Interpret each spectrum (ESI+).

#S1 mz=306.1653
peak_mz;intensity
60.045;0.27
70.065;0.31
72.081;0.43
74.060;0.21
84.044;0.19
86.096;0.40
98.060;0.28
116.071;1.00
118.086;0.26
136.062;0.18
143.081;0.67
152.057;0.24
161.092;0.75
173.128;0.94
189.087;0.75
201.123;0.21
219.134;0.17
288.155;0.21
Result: Tentatively Ser-Thr-Val, CC(C)C(NC(=O)C(NC(=O)C(N)CO)C(C)O)C(=O)O or a related isomer (C12H23N3O6, [M+H]+). (p = 0.52). Elutes at 23 s.
Peak assignments: m/z 60.045 C2H6NO+; m/z 70.065 C4H8N+; m/z 72.081 C4H10N+; m/z 74.060 C3H8NO+; m/z 84.044 C4H6NO+; m/z 86.096 C5H12N+; m/z 98.060 C5H8NO+; m/z 116.071 C5H10NO2+ loss of C7H14N2O4; m/z 118.086 C5H12NO2+ loss of C7H12N2O4; m/z 143.081 C6H11N2O2+ loss of C6H13NO4; m/z 161.092 C6H13N2O3+ loss of C6H11NO3; m/z 173.128 C8H17N2O2+ loss of C4H7NO4; m/z 189.087 C7H13N2O4+ loss of C5H11NO2; m/z 201.123 C9H17N2O3+ loss of C3H7NO3; m/z 219.134 C9H19N2O4+ loss of C3H5NO2; m/z 288.155 C12H22N3O5+ loss of H2O
Possible structures for C12H23N3O6 [M+H]+ (probability): Ser-Thr-Val, CC(C)C(NC(=O)C(NC(=O)C(N)CO)C(C)O)C(=O)O: 36%; not listed: 64%

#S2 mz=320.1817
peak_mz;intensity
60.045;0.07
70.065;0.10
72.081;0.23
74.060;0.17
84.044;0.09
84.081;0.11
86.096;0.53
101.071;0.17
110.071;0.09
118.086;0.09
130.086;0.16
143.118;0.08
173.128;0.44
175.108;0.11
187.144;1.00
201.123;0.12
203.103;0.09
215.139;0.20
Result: Tentatively Leu-Ser-Thr, CC(C)CC(N)C(=O)NC(CO)C(=O)NC(C(=O)O)C(C)O or a related isomer (C13H25N3O6, [M+H]+). Likely class: Polypeptides. (p = 0.50). Elutes at 26 s.
Peak assignments: m/z 60.045 C2H6NO+; m/z 70.065 C4H8N+; m/z 72.081 C4H10N+; m/z 74.060 C3H8NO+; m/z 84.044 C4H6NO+; m/z 84.081 C5H10N+; m/z 86.096 C5H12N+; m/z 101.071 C4H9N2O+; m/z 110.071 C5H8N3+; m/z 118.086 C5H12NO2+; m/z 130.086 C6H12NO2+ loss of C7H14N2O4; m/z 143.118 C7H15N2O+ loss of C6H11NO5; m/z 173.128 C8H17N2O2+ loss of C5H9NO4; m/z 175.108 C7H15N2O3+ loss of C6H11NO3; m/z 187.144 C9H19N2O2+ loss of C4H7NO4; m/z 201.123 C9H17N2O3+ loss of C4H9NO3; m/z 203.103 C8H15N2O4+ loss of C5H11NO2; m/z 215.139 C10H19N2O3+ loss of C3H7NO3

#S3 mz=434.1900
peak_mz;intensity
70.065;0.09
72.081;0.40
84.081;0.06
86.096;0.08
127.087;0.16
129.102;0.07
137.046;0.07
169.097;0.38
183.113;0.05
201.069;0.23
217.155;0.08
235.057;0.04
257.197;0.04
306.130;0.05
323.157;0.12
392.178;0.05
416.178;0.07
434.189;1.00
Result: Likely formula C17H31N5O4S2 ([M+H]+, ion C17H32N5O4S2+). Likely class: Carboxylic acids and derivatives. (p = 0.84). Elutes at 24 s.
Peak assignments: m/z 70.065 C4H8N+; m/z 72.081 C4H10N+; m/z 84.081 C5H10N+; m/z 86.096 C5H12N+; m/z 127.087 C6H11N2O+; m/z 129.102 C6H13N2O+; m/z 169.097 C8H13N2O2+; m/z 183.113 C9H15N2O2+; m/z 217.155 C10H21N2O3+; m/z 257.197 C12H25N4O2+ loss of C5H7NO2S2; m/z 306.130 C12H24N3O2S2+ loss of C5H8N2O2; m/z 323.157 C12H27N4O2S2+ loss of C5H5NO2; m/z 392.178 C15H30N5O3S2+ loss of C2H2O; m/z 416.178 C17H30N5O3S2+ loss of H2O; m/z 434.189 precursor

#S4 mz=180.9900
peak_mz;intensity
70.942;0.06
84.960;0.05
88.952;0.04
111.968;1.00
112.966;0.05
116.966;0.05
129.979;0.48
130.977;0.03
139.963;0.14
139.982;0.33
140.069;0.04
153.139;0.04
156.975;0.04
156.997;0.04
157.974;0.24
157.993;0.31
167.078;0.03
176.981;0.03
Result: Likely inorganic or metal-containing ion. (p = 0.80). Elutes at 12 s.

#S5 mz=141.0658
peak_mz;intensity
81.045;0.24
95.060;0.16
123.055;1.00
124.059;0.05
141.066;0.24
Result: Tentatively imidazole propionate, O=C(O)CCc1c[nH]cn1 (C6H8N2O2, [M+H]+). Likely class: Azoles. (p = 0.53). Elutes at 17 s.
Peak assignments: m/z 81.045 C4H5N2+ loss of C2H4O2; m/z 95.060 C5H7N2+ loss of CH2O2; m/z 123.055 C6H7N2O+ loss of H2O; m/z 141.066 precursor
Possible structures for C6H8N2O2 [M+H]+ (probability): imidazole propionate, O=C(O)CCc1c[nH]cn1: 53%; 2-(1,2-dihydropyrazin-2-yl)acetic acid, O=C(O)CC1C=NC=CN1: 5%; not listed: 42%

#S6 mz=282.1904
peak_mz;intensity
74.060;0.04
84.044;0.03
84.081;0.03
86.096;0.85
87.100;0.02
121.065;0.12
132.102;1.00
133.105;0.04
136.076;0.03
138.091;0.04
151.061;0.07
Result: By mass alone: 132.102 C6H14NO2+, 121.065 C8H9O+, 86.096 C5H12N+. Commonly read as 86.096 (leucine or isoleucine immonium), though other structures fit. Formula candidates: C12H28NO6+ (80% of fragment height). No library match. Elutes at 23 s.

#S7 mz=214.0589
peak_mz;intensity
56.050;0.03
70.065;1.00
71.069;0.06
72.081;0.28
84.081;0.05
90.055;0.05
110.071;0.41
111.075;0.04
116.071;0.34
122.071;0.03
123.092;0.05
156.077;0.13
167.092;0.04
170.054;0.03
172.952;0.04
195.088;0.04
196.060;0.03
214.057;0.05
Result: Best ion formula, uncertain: C6H13KN3O3+. Likely class: Carboxylic acids and derivatives. (p = 0.54). Elutes at 18 s.
Peak assignments: m/z 70.065 C4H8N+ loss of C2H5KN2O3; m/z 72.081 C4H10N+ loss of C2H3KN2O3; m/z 84.081 C5H10N+ loss of CH3KN2O3; m/z 90.055 C3H8NO2+ loss of C3H5KN2O; m/z 110.071 C5H8N3+ loss of CH5KO3; m/z 116.071 C5H10NO2+ loss of CH3KN2O; m/z 156.077 C6H10N3O2+ loss of H3KO; m/z 214.057 precursor
Possible structures for C6H13N3O3 [M+K]+ (probability): Citrulline, NC(=O)NCCCC(N)C(=O)O: 37%; not listed: 63%

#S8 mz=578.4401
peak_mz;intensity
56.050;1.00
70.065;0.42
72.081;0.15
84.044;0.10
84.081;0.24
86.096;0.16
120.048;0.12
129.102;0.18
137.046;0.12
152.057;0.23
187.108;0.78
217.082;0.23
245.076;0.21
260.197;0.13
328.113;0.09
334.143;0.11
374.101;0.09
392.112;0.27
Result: By mass alone: 137.046 C5H5N4O+, 86.096 C5H12N+, 84.081 C5H10N+, 84.044 C4H6NO+, 72.081 C4H10N+, 70.065 C4H8N+, 56.050 C3H6N+. Commonly read as 86.096 (leucine or isoleucine immonium), 84.081 (lysine or pipecolate immonium), 70.065 (proline immonium), though other structures fit. Formula: undetermined. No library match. Elutes at 23 s.

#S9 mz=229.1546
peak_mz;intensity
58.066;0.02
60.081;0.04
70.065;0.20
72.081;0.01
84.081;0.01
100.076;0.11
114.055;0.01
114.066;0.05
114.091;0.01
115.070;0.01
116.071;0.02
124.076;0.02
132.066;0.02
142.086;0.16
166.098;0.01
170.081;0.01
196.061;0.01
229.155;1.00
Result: Tentatively Tmap, CC(C(=O)N1CCCC1C(=O)[O-])[N+](C)(C)C (C11H21N2O3, [M]+). Likely class: Carboxylic acids and derivatives. (p = 0.67). Elutes at 17 s.
Peak assignments: m/z 58.066 C3H8N+ loss of C8H13NO3; m/z 60.081 C3H10N+ loss of C8H11NO3; m/z 70.065 C4H8N+ loss of C7H13NO3; m/z 72.081 C4H10N+ loss of C7H11NO3; m/z 100.076 C5H10NO+ loss of C6H11NO2; m/z 114.055 C5H8NO2+ loss of C6H13NO; m/z 114.091 C6H12NO+ loss of C5H9NO2; m/z 116.071 C5H10NO2+ loss of C6H11NO; m/z 124.076 C7H10NO+ loss of C4H11NO2; m/z 132.066 C5H10NO3+ loss of C6H11N; m/z 142.086 C7H12NO2+ loss of C4H9NO; m/z 170.081 C8H12NO3+ loss of C3H9N; m/z 229.155 precursor
Possible structures for C11H20N2O3 [M]+ (probability): Tmap, CC(C(=O)N1CCCC1C(=O)[O-])[N+](C)(C)C: 67%; not listed: 33%

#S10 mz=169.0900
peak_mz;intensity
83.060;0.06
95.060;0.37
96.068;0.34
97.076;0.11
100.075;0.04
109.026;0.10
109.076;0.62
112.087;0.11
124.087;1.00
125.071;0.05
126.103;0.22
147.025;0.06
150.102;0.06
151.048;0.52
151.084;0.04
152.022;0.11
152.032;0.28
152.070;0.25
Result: Formula: undetermined. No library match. Elutes at 15 s.

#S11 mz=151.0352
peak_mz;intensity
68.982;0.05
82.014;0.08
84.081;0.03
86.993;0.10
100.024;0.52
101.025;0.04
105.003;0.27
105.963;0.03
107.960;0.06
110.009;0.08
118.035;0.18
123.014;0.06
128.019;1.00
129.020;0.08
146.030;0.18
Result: Reads as magnesium adduct ion (MgC5H7N2O2+). (p = 0.79). Elutes at 13 s.

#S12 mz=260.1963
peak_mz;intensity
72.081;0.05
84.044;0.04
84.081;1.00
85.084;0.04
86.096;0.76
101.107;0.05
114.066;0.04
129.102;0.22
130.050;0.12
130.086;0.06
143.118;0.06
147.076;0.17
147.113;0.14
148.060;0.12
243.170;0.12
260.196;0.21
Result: [M+H]+ of C12H25N3O3; probably H-Lys-Leu-OH, CC(C)CC(NC(=O)C(N)CCCCN)C(=O)O or a near isomer. Likely class: Carboxylic acids and derivatives. (p = 0.75). Elutes at 22 s.
Peak assignments: m/z 72.081 C4H10N+ loss of C8H16N2O3; m/z 84.081 C5H10N+ loss of C7H16N2O3; m/z 86.096 C5H12N+ loss of C7H14N2O3; m/z 101.107 C5H13N2+ loss of C7H13NO3; m/z 129.102 C6H13N2O+ loss of C6H13NO2; m/z 130.050 C5H8NO3+ loss of C7H18N2; m/z 130.086 C6H12NO2+ loss of C6H14N2O; m/z 143.118 C7H15N2O+ loss of C5H11NO2; m/z 147.076 C5H11N2O3+ loss of C7H15N; m/z 147.113 C6H15N2O2+ loss of C6H11NO; m/z 243.170 C12H23N2O3+ loss of NH3; m/z 260.196 precursor
Possible structures for C12H25N3O3 [M+H]+ (probability): Lysyl-Isoleucine, CCC(C)C(NC(=O)C(N)CCCCN)C(=O)O: 9%; isoleucyl-lysine, CCC(C)C(N)C(=O)NC(CCCCN)C(=O)O: 5%; H-Lys-Leu-OH, CC(C)CC(NC(=O)C(N)CCCCN)C(=O)O: 5%; 6-amino-2-(2-aminohexanoylamino)hexanoic acid, CCCCC(N)C(=O)NC(CCCCN)C(=O)O: 3%; not listed: 78%

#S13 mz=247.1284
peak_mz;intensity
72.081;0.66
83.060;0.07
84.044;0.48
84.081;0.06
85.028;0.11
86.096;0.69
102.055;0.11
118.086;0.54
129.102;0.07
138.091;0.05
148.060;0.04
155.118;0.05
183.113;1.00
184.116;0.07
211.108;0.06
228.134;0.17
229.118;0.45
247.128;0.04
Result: Tentatively H-glu-val-oh, CC(C)C(NC(=O)C(N)CCC(=O)O)C(=O)O or a related isomer (C10H18N2O5, [M+H]+). Likely class: Carboxylic acids and derivatives. (p = 0.64). Elutes at 21 s.
Peak assignments: m/z 72.081 C4H10N+ loss of C6H9NO5; m/z 83.060 C4H7N2+ loss of C6H12O5; m/z 84.044 C4H6NO+ loss of C6H13NO4; m/z 84.081 C5H10N+ loss of C5H9NO5; m/z 85.028 C4H5O2+ loss of C6H14N2O3; m/z 86.096 C5H12N+ loss of C5H7NO5; m/z 102.055 C4H8NO2+ loss of C6H11NO3; m/z 118.086 C5H12NO2+ loss of C5H7NO3; m/z 129.102 C6H13N2O+ loss of C4H6O4; m/z 138.091 C8H12NO+ loss of C2H7NO4; m/z 155.118 C8H15N2O+ loss of C2H4O4; m/z 183.113 C9H15N2O2+ loss of CH2O2 + H2O; m/z 211.108 C10H15N2O3+ loss of 2 H2O; m/z 229.118 C10H17N2O4+ loss of H2O; m/z 247.128 precursor
Possible structures for C10H18N2O5 [M+H]+ (probability): H-glu-val-oh, CC(C)C(NC(=O)C(N)CCC(=O)O)C(=O)O: 64%; gamma-glutamylvaline, CC(C)C(NC(=O)CCC(N)C(=O)O)C(=O)O: 4%; not listed: 32%

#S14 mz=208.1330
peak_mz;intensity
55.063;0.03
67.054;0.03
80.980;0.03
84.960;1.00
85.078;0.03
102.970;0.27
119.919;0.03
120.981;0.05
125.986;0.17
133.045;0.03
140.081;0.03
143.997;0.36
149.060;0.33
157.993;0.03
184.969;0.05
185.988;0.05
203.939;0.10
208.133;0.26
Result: Best ion formula, uncertain: C12H18NO2+. Much of the strong signal is not assigned to this ion. Elutes at 13 s.

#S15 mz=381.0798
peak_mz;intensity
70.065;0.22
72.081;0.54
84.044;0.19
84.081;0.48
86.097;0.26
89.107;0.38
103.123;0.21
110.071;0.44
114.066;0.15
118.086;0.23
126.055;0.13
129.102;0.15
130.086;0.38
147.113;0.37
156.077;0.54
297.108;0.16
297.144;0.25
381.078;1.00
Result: By mass alone: 156.077 C6H10N3O2+, 147.113 C6H15N2O2+, 130.086 C6H12NO2+, 129.102 C6H13N2O+, 126.055 C6H8NO2+, 118.086 C5H12NO2+, 114.066 C4H8N3O+, 110.071 C5H8N3+, 103.123 C5H15N2+, 89.107 C4H13N2+, 86.097 C5H12N+, 84.081 C5H10N+, 84.044 C4H6NO+, 72.081 C4H10N+, 70.065 C4H8N+. Commonly read as 110.071 (histidine immonium), 86.097 (leucine or isoleucine immonium), 84.081 (lysine or pipecolate immonium), though other structures fit. Formula candidates: C14H17N6O3S2+ (91% of fragment height). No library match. Elutes at 18 s.

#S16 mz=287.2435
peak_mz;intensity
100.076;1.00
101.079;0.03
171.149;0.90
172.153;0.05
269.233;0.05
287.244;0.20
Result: [M+H]+ of C14H30N4O2, probably N1,N12-Diacetylspermine, CC(=O)NCCCNCCCCNCCCNC(C)=O. Likely class: Carboximidic acids and derivatives. (p = 0.73). Elutes at 17 s.
Peak assignments: m/z 100.076 C5H10NO+ loss of C9H21N3O; m/z 171.149 C9H19N2O+ loss of C5H12N2O; m/z 269.233 C14H29N4O+ loss of H2O; m/z 287.244 precursor
Possible structures for C14H30N4O2 [M+H]+ (probability): N1,N12-Diacetylspermine, CC(=O)NCCCNCCCCNCCCNC(C)=O: 73%; not listed: 27%

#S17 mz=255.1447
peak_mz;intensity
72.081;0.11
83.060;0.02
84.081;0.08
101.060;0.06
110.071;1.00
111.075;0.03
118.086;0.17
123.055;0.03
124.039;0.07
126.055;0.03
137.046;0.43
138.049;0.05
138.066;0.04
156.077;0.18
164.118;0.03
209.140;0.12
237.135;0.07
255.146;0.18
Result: Tentatively histidyl-dl-valine, CC(C)C(NC(=O)C(N)Cc1cnc[nH]1)C(=O)O or a related isomer (C11H18N4O3, [M+H]+). Likely class: Carboxylic acids and derivatives. (p = 0.57). Elutes at 19 s.
Peak assignments: m/z 72.081 C4H10N+ loss of C7H9N3O3; m/z 84.081 C5H10N+ loss of C6H9N3O3; m/z 101.060 C5H9O2+ loss of C6H10N4O; m/z 110.071 C5H8N3+ loss of C6H11NO3; m/z 118.086 C5H12NO2+ loss of C6H7N3O; m/z 124.039 C6H6NO2+ loss of C5H13N3O; m/z 137.046 C5H5N4O+ loss of C6H14O2; m/z 138.066 C6H8N3O+ loss of C5H11NO2; m/z 156.077 C6H10N3O2+ loss of C5H9NO; m/z 209.140 C10H17N4O+ loss of CH2O2; m/z 237.135 C11H17N4O2+ loss of H2O; m/z 255.146 precursor

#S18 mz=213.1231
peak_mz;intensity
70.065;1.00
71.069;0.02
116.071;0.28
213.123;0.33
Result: [M+H]+ of C10H16N2O3; probably Pro-Pro, O=C(O)C1CCCN1C(=O)C1CCCN1 or a near isomer. Likely class: Carboxylic acids and derivatives. (p = 0.74). Elutes at 21 s.
Peak assignments: m/z 70.065 C4H8N+ loss of C6H9NO3; m/z 116.071 C5H10NO2+ loss of C5H7NO; m/z 213.123 precursor
Possible structures for C10H16N2O3 [M+H]+ (probability): Pro-Pro, O=C(O)C1CCCN1C(=O)C1CCCN1: 74%; not listed: 26%

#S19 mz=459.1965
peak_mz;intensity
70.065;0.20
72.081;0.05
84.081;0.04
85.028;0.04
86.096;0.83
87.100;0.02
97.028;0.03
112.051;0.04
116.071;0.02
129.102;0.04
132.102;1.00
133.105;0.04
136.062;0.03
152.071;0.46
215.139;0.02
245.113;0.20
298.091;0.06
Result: By mass alone: 152.071 C8H10NO2+, 132.102 C6H14NO2+, 86.096 C5H12N+, 72.081 C4H10N+, 70.065 C4H8N+. Commonly read as 86.096 (leucine or isoleucine immonium), 70.065 (proline immonium), though other structures fit. Formula candidates: C20H31N2O10+ (86% of fragment height). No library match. Elutes at 25 s.

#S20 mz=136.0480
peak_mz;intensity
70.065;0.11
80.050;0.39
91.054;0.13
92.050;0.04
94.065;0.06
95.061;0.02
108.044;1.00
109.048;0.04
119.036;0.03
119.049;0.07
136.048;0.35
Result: Best ion formula, uncertain: C4H7N3NaO+. Possibly formed in the source. Much of the strong signal is not assigned to this ion. Elutes at 17 s.

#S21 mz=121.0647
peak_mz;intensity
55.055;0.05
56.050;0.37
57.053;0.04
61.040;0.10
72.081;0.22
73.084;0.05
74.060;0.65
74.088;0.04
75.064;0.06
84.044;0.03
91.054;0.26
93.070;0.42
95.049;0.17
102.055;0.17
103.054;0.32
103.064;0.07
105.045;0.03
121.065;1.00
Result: Ion formula C8H9O+; adduct and structure open. Elutes at 17 s.

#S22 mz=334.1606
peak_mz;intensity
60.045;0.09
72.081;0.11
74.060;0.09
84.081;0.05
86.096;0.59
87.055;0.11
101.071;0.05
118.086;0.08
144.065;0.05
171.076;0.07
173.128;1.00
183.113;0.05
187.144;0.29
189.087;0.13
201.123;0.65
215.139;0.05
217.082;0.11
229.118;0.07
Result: Likely formula C13H23N3O7 ([M+H]+, ion C13H24N3O7+). Likely class: Polypeptides. (p = 0.98). Elutes at 26 s.
Peak assignments: m/z 60.045 C2H6NO+; m/z 72.081 C4H10N+; m/z 74.060 C3H8NO+; m/z 84.081 C5H10N+; m/z 86.096 C5H12N+; m/z 87.055 C3H7N2O+; m/z 101.071 C4H9N2O+; m/z 118.086 C5H12NO2+; m/z 144.065 C6H10NO3+ loss of C7H14N2O4; m/z 171.076 C7H11N2O3+ loss of C6H13NO4; m/z 173.128 C8H17N2O2+ loss of C5H7NO5; m/z 183.113 C9H15N2O2+ loss of C4H9NO5; m/z 187.144 C9H19N2O2+ loss of C4H5NO5; m/z 189.087 C7H13N2O4+ loss of C6H11NO3; m/z 201.123 C9H17N2O3+ loss of C4H7NO4; m/z 215.139 C10H19N2O3+ loss of C3H5NO4; m/z 217.082 C8H13N2O5+ loss of C5H11NO2; m/z 229.118 C10H17N2O4+ loss of C3H7NO3
Possible structures for C13H23N3O7 [M+H]+ (probability): Ser-Leu-Asp, CC(C)CC(NC(=O)C(N)CO)C(=O)NC(CC(=O)O)C(=O)O: 11%; Ser-Ile-Asp, CCC(C)C(NC(=O)C(N)CO)C(=O)NC(CC(=O)O)C(=O)O: 3%; not listed: 86%

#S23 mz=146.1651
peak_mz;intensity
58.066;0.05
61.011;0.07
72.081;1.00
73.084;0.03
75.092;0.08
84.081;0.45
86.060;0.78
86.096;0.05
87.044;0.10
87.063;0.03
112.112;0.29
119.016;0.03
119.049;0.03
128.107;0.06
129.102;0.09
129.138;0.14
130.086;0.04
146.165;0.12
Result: [M+H]+ of C7H19N3, probably spermidine, NCCCCNCCCN. Much of the strong signal is not assigned to this ion. Elutes at 24 s.

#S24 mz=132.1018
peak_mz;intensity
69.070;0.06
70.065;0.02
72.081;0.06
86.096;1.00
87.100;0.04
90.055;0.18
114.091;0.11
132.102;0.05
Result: Tentatively Leucine, CC(C)CC(N)C(=O)O or a related isomer (C6H13NO2, [M+H]+). Likely class: Carboxylic acids and derivatives. (p = 0.54). Elutes at 17 s.
Peak assignments: m/z 69.070 C5H9+ loss of CH5NO2; m/z 72.081 C4H10N+ loss of C2H4O2; m/z 86.096 C5H12N+ loss of CH2O2; m/z 90.055 C3H8NO2+ loss of C3H6; m/z 114.091 C6H12NO+ loss of H2O; m/z 132.102 precursor
Possible structures for C6H13NO2 [M+H]+ (probability): Leucine, CC(C)CC(N)C(=O)O: 54%; Isoleucine, CCC(C)C(N)C(=O)O: 6%; not listed: 40%

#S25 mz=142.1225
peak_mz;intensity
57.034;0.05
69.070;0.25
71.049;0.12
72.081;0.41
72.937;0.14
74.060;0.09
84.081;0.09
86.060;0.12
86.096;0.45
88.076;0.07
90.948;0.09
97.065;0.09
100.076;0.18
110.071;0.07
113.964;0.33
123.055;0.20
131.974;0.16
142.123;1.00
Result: Likely formula C8H15NO ([M+H]+, ion C8H16NO+). (p = 0.73). Elutes at 22 s.
Peak assignments: m/z 57.034 C3H5O+ loss of C5H11N; m/z 69.070 C5H9+ loss of C3H7NO; m/z 71.049 C4H7O+ loss of C4H9N; m/z 72.081 C4H10N+ loss of C4H6O; m/z 74.060 C3H8NO+ loss of C5H8; m/z 84.081 C5H10N+ loss of C3H6O; m/z 86.060 C4H8NO+ loss of C4H8; m/z 86.096 C5H12N+ loss of C3H4O; m/z 88.076 C4H10NO+ loss of C4H6; m/z 97.065 C6H9O+ loss of C2H7N; m/z 100.076 C5H10NO+ loss of C3H6; m/z 142.123 precursor

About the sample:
Mass spectrometer: Q Exactive
Study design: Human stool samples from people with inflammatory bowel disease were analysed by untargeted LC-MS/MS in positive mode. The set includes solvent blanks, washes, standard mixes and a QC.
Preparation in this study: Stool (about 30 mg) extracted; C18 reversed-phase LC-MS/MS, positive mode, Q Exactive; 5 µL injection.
This injection: run type: pooled QC; method: C18 reversed-phase, positive mode, Q Exactive
Dataset: SEED - Hyperbaric
